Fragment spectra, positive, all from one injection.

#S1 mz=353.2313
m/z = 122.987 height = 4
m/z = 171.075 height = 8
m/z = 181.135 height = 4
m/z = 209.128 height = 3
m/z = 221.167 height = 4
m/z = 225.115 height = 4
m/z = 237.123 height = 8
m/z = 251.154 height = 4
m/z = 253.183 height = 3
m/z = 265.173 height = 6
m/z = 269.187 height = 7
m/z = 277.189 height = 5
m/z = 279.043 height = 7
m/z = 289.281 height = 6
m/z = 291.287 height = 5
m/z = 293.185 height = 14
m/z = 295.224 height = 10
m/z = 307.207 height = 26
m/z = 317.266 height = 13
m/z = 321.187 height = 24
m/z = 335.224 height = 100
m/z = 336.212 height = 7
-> Losses from the precursor: H2O to 335.224. Formula candidates: C21H29N4O+ (40% of fragment height). Eluted at 534 s.

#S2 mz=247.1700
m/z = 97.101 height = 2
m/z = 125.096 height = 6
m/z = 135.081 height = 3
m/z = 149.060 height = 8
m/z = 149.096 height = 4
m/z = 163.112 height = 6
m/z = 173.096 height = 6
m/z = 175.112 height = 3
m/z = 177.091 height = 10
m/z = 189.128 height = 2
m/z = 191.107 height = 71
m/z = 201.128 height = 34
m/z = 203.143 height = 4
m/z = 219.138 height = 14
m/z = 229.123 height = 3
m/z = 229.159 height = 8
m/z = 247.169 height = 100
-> C16H23O2+; most likely C16H22O2 as [M+H]+. No structure assigned. Eluted at 535 s.
Assigned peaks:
- 125.096 C8H13O+ (loss of C8H10O)
- 135.081 C9H11O+ (loss of C7H12O)
- 149.060 C9H9O2+ (loss of C7H14)
- 149.096 C10H13O+ (loss of C6H10O)
- 163.112 C11H15O+ (loss of C5H8O)
- 173.096 C12H13O+ (loss of C4H10O)
- 175.112 C12H15O+ (loss of C4H8O)
- 177.091 C11H13O2+ (loss of C5H10)
- 191.107 C12H15O2+ (loss of C4H8)
- 201.128 C14H17O+ (loss of C2H6O)
- 203.143 C14H19O+ (loss of C2H4O)
- 219.138 C14H19O2+ (loss of C2H4)
- 229.159 C16H21O+ (loss of H2O)
- 247.169 precursor

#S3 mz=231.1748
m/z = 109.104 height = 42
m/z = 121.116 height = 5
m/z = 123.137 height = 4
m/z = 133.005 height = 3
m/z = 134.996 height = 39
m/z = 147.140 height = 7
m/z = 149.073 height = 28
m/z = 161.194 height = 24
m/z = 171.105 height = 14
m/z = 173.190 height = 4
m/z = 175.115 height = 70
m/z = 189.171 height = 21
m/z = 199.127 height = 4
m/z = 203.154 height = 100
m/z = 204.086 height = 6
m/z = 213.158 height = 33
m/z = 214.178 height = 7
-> Composition C16H23O+; not identified further. This scan alone may not settle the call. Much of the strong signal is not assigned to this ion. Eluted at 545 s.

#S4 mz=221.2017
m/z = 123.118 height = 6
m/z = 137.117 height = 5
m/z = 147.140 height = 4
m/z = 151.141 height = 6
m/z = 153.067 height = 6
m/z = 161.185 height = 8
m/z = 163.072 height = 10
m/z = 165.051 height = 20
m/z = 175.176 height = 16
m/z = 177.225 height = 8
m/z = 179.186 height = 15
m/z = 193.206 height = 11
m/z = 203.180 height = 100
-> Losses from the precursor: CO to 193.206. Low-mass fragments fit 123.118 C9H15+. Eluted at 549 s.

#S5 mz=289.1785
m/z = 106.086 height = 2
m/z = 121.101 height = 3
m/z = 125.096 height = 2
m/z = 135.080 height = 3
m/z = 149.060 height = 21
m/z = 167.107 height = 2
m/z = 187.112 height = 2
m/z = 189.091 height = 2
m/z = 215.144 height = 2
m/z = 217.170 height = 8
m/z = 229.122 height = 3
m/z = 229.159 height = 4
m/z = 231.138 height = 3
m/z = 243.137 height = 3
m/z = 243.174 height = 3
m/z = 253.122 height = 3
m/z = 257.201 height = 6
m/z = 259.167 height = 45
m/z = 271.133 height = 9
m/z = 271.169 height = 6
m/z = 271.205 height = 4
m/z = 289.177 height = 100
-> Losses from the precursor: H2O to 271.169, CH2O to 259.167. Low-mass fragments fit 106.086 C4H12NO2+. Eluted at 549 s.

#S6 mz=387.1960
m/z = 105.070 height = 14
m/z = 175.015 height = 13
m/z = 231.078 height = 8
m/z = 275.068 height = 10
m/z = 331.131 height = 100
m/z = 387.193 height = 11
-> Tentative composition C21H27N2O5+. Eluted at 558 s.
Assigned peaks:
- 105.070 C8H9+
- 231.078 C12H11N2O3+ (loss of C9H16O2)
- 275.068 C13H11N2O5+ (loss of C8H16)
- 331.131 C17H19N2O5+ (loss of C4H8)
- 387.193 precursor

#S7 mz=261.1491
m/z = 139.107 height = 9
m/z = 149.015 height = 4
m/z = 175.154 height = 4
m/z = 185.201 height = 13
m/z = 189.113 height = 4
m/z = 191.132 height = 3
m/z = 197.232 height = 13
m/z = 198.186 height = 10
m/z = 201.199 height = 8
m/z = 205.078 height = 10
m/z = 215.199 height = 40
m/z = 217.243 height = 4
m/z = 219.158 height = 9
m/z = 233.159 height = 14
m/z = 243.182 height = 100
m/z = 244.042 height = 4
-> Composition C16H21O3+; not identified further. This scan alone may not settle the call. Much of the strong signal is not assigned to this ion. Eluted at 574 s.

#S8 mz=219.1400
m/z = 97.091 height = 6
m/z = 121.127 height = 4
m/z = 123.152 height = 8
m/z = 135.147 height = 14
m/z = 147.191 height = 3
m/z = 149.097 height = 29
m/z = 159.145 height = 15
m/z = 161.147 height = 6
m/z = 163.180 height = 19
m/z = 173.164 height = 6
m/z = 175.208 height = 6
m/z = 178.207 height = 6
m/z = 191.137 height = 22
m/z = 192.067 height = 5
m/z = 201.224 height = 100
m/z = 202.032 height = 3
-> Tentative composition C14H19O2+. This scan alone may not settle the call. Much of the strong signal is not assigned to this ion. Eluted at 578 s.

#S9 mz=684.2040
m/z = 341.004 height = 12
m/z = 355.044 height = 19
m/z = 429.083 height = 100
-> Likely siloxane background ion. This scan alone may not settle the call. Eluted at 583 s.

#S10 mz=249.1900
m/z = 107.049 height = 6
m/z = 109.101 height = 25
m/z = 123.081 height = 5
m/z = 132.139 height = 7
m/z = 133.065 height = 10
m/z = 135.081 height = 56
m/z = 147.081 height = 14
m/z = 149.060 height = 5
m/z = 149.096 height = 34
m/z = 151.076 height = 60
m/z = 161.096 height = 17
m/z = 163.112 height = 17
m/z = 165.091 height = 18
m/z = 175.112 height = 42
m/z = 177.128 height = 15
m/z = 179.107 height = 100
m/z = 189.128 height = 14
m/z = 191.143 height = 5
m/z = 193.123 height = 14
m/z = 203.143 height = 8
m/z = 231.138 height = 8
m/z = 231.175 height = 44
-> Low-mass fragments fit 132.139 C7H18NO+. Eluted at 599 s.

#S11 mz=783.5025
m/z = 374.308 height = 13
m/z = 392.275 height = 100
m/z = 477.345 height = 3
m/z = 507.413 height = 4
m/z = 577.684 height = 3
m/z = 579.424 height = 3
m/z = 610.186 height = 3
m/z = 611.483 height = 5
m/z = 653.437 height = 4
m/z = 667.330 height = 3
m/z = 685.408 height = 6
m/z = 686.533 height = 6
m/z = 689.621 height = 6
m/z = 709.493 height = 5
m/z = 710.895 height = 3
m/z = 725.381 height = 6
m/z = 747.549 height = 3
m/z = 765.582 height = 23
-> Tentative composition C42H67N6O8+. This ion alone may not settle the call. Eluted at 605 s.
Assigned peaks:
- 374.308 C24H40NO2+
- 392.275 C18H38N3O6+
- 685.408 C39H53N6O5+ (loss of C3H14O3)

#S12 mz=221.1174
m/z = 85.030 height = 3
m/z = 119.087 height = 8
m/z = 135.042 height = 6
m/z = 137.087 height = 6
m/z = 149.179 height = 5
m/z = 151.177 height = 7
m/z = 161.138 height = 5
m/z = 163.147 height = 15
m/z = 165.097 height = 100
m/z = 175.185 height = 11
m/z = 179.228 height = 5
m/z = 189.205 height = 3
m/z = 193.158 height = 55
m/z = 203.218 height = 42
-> Composition C13H17O3+; not identified further. This scan alone may not settle the call. Much of the strong signal is not assigned to this ion. Eluted at 615 s.

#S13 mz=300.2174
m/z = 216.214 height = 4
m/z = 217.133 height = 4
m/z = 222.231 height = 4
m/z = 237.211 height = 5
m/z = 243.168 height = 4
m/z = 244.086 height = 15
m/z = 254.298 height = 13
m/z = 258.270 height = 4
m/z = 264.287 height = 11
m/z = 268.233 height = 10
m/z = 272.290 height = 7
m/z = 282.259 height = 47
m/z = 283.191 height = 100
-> Tentative composition C16H30NO4+. Eluted at 620 s.
Assigned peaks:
- 283.191 C16H27O4+ (loss of NH3)

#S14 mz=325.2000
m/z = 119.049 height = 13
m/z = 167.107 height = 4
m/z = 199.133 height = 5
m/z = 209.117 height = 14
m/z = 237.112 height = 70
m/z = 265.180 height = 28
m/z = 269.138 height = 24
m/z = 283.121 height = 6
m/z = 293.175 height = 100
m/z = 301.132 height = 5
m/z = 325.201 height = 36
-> C18H29O5+; most likely C18H28O5 as [M+H]+. No structure assigned. Eluted at 624 s.
Assigned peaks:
- 119.049 C8H7O+
- 167.107 C10H15O2+ (loss of C8H14O3)
- 199.133 C11H19O3+ (loss of C7H10O2)
- 209.117 C12H17O3+ (loss of C6H12O2)
- 237.112 C13H17O4+ (loss of C5H12O)
- 265.180 C16H25O3+ (loss of C2H4O2)
- 269.138 C14H21O5+ (loss of C4H8)
- 293.175 C17H25O4+ (loss of CH4O)
- 325.201 precursor

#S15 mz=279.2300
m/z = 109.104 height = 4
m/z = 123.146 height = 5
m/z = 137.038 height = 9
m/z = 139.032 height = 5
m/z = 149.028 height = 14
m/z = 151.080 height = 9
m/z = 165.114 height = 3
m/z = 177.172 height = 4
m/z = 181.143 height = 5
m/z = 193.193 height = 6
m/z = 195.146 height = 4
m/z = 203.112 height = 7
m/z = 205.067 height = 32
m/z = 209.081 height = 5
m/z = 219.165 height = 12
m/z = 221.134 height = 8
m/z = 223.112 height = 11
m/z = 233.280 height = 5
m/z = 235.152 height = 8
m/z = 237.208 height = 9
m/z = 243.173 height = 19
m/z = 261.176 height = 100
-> Composition C18H31O2+; not identified further. This scan alone may not settle the call. Much of the strong signal is not assigned to this ion. Eluted at 628 s.

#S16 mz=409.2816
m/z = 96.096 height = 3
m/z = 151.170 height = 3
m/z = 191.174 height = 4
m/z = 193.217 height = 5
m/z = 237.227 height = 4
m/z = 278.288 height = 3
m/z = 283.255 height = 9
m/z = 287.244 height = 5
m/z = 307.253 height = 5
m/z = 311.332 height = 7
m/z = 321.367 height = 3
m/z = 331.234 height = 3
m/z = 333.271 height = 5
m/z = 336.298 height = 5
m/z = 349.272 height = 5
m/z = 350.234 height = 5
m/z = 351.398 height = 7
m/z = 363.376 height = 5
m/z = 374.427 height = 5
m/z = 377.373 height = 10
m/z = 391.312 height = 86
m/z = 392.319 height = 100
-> Tentative composition C21H37N4O4+. This ion alone may not settle the call. Much of the strong signal is not assigned to this ion. Eluted at 637 s.

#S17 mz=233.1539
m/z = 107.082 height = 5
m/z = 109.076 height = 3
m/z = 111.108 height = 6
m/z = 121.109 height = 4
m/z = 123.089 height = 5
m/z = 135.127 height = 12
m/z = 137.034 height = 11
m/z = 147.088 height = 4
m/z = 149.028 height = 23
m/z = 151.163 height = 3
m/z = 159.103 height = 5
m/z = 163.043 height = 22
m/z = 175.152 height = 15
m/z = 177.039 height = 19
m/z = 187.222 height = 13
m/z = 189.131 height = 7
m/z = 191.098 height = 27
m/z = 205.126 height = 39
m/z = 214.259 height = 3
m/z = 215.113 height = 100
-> Tentative composition C15H21O2+. This scan alone may not settle the call. Much of the strong signal is not assigned to this ion. Eluted at 645 s.

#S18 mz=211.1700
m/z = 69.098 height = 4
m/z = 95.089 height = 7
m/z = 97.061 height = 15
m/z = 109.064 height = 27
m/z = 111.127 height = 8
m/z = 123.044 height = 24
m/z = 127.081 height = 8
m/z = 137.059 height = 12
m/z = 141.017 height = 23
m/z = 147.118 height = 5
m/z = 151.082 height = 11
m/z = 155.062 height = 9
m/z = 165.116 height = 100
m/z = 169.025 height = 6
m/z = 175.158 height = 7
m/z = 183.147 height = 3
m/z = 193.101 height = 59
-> Composition C13H23O2+; not identified further. This scan alone may not settle the call. Much of the strong signal is not assigned to this ion. Eluted at 647 s.

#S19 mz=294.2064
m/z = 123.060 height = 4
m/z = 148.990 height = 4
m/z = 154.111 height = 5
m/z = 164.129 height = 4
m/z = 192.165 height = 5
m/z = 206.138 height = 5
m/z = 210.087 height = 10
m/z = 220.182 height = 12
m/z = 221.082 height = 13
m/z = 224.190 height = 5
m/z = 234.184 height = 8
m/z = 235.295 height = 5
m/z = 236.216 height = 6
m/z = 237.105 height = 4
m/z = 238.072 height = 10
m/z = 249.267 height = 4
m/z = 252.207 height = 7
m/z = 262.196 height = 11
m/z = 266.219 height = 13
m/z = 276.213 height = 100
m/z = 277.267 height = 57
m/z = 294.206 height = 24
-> Composition C17H28NO3+; not identified further. This scan alone may not settle the call. Much of the strong signal is not assigned to this ion. Eluted at 648 s.

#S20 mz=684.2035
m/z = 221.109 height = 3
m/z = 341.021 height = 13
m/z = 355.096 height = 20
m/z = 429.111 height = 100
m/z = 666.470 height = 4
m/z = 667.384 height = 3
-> Likely siloxane background ion. This scan alone may not settle the call. Eluted at 650 s.

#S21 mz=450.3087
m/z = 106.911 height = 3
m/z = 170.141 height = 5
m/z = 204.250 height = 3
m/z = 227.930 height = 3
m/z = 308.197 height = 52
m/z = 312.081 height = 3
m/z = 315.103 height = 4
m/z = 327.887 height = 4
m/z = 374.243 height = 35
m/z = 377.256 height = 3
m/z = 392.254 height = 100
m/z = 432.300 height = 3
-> Not annotated. Eluted at 652 s.

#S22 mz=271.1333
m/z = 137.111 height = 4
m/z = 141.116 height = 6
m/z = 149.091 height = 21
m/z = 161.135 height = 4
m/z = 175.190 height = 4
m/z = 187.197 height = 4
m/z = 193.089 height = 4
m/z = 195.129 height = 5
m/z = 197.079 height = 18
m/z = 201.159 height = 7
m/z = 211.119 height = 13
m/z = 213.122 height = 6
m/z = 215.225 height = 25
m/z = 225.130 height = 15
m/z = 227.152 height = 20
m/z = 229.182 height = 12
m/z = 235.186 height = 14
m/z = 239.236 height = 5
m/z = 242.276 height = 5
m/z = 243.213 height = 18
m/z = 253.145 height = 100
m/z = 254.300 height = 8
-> Tentative composition C17H19O3+. This scan alone may not settle the call. Much of the strong signal is not assigned to this ion. Eluted at 663 s.

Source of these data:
Organism: Homo sapiens
Acquired on: LTQ Orbitrap Velos
Study design: Lipidomics of primary human lung fibroblasts infected with recombinant MERS coronavirus (icMERS-CoV) or mock-infected, sampled over a 0 to 48 h time course. The design aims to capture host lipid responses to infection.
Material: primary lung fibroblasts
Method: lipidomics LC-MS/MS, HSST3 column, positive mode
Time: 12 h
Treatment: icMERS-CoV infection
Dataset: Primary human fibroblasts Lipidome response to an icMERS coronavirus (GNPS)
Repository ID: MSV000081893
